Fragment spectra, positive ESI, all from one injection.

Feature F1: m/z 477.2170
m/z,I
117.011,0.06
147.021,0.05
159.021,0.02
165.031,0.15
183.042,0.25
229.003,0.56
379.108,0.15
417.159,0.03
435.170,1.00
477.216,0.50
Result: Tentative composition C22H39O7P2+. Class: Benzene and substituted derivatives. (p = 0.74). RT = 1.8 min.
Annotated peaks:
  147.021 C5H8O3P+
  165.031 C5H10O4P+
  229.003 C5H11O6P2+
  379.108 C15H25O7P2+
  435.170 C19H33O7P2+
  477.216 C22H39O7P2+ precursor

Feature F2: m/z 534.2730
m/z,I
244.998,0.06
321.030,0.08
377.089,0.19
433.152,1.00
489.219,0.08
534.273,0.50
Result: Tentative formulas, best first: C25H46NO7P2+ 0.18. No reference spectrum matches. RT = 2.2 min

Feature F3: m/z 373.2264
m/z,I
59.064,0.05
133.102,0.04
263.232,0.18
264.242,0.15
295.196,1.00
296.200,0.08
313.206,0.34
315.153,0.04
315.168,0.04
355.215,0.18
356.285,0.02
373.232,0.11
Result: Mass differences fit H2O to 355.215, C2H4O2 to 313.206. Tentative formulas, best first: C17H33N4O3S+ 0.29. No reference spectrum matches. RT = 2.3 min

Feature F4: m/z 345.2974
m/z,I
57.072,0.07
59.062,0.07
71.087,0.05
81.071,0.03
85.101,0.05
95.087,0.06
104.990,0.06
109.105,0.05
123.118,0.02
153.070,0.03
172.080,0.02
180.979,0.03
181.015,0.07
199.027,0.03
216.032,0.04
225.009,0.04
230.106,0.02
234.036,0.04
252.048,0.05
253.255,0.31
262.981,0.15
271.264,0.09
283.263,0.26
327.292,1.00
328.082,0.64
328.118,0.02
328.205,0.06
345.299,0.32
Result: The ion is C20H41O4+. This scan alone may not settle the call. RT = 3.2 min

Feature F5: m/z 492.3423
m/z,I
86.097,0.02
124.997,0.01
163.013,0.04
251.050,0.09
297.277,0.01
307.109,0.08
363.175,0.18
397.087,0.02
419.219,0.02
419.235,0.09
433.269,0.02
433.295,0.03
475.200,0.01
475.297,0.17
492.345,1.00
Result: Mass differences fit C3H9N to 433.269. Low-mass fragments fit 86.097 C5H12N+. No confident formula. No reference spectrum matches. RT = 3.3 min

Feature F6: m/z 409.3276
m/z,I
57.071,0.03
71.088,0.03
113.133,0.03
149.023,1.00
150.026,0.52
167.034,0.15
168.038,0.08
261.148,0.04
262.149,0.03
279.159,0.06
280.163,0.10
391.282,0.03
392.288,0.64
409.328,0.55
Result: The ion is C23H46NaO4+. This ion alone may not settle the call. RT = 4.1 min

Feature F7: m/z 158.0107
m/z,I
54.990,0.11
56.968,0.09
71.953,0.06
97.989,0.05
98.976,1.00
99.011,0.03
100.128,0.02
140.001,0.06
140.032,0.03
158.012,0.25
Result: Reads as inorganic or metal-containing ion. (p = 0.80). RT = 5.1 min

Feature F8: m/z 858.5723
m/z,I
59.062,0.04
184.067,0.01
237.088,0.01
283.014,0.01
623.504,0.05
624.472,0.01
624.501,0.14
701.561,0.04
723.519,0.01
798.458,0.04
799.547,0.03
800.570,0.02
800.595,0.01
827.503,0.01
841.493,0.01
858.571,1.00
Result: Tentative composition C50H76N5O7+. This ion alone may not settle the call. (p = 0.62). RT = 5.4 min.
Annotated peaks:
  237.088 C11H13N2O4+
  799.547 C49H73N3O6+•
  800.570 C48H74N5O5+
  858.571 C50H76N5O7+ precursor

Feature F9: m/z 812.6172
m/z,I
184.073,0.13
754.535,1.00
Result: Tentative composition C46H87NO8P+. Class: Glycerophospholipids. (p = 0.68). RT = 5.7 min.
Annotated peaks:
  184.073 C5H15NO4P+
  754.535 C42H77NO8P+

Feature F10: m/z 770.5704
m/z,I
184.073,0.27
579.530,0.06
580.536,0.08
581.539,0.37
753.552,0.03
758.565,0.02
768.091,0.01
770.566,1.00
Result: Tentative composition C40H83NO10P+. The selected precursor is its M+2 isotope peak. (p = 0.67). RT = 6.3 min

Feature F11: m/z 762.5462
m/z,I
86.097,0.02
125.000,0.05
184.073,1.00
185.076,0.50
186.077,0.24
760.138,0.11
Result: Tentative composition C44H77NO7P+. Class: Glycerophospholipids. (p = 0.78). RT = 6.9 min.
Annotated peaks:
  125.000 C2H6O4P+
  184.073 C5H15NO4P+

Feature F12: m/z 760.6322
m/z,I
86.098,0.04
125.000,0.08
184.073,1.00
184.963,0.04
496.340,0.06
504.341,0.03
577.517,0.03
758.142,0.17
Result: C42H87N3O6P+; most likely C42H83N2O6P as [M+NH4]+. No structure assigned. (p = 0.79). RT = 7.0 min.
Annotated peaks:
  125.000 C2H6O4P+
  184.073 C5H15NO4P+

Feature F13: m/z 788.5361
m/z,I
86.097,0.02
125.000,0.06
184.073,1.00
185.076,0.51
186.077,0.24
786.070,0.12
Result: Probably PS 36:2, C42H78NO10P, as [M+H]+. This scan alone may not settle the call. (p = 0.74). RT = 7.0 min.
Annotated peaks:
  125.000 C2H6O4P+
  184.073 C5H15NO4P+

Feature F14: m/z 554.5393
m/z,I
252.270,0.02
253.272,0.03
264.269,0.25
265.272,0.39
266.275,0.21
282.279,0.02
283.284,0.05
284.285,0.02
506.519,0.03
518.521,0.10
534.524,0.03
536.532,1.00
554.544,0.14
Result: Tentative composition C35H70NO3+. The selected precursor is its M+2 isotope peak. RT = 7.2 min

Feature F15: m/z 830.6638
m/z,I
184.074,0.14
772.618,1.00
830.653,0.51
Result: C47H93NO8P+; most likely C47H92NO8P as [M+H]+. No structure assigned. Class: Glycerophospholipids. (p = 0.81). RT = 7.5 min.
Annotated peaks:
  184.074 C5H15NO4P+
  772.618 C44H87NO7P+
  830.653 C47H93NO8P+ precursor

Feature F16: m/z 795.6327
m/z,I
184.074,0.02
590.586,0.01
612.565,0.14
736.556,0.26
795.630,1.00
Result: The ion is C44H89N2NaO6P+. RT = 7.8 min

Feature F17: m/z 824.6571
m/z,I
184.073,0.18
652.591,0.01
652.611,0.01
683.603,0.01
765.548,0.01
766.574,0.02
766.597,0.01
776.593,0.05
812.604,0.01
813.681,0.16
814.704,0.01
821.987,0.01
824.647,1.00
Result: C48H91NO7P+; most likely C48H90NO7P as [M+H]+. No structure assigned. (p = 0.87). RT = 7.9 min.
Annotated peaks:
  184.073 C5H15NO4P+
  766.574 C44H81NO7P+
  776.593 C46H83NO6P+
  824.647 C48H91NO7P+ precursor

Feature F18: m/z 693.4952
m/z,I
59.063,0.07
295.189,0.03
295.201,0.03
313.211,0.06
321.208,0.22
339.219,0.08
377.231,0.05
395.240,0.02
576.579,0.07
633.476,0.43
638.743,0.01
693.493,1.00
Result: Mass differences fit C2H4O2 to 633.476. Tentative formulas, best first: C39H70N2O6P+ 0.09. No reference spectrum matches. RT = 8.1 min

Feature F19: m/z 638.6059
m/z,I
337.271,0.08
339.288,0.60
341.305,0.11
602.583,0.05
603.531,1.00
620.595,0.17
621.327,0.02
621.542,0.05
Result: Tentative composition C40H80NO4+. RT = 8.3 min

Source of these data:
Source: Homo sapiens
Study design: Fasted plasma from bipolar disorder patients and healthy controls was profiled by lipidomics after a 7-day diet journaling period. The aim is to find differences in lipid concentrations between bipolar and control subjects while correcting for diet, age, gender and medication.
Material: fasted plasma
Method: positive mode QTOF
Clinical group: bipolar disorder (type I)
Data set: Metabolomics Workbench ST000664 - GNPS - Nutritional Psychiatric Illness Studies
Keywords: Metabolomics Workbench, ST000664, MS analysis
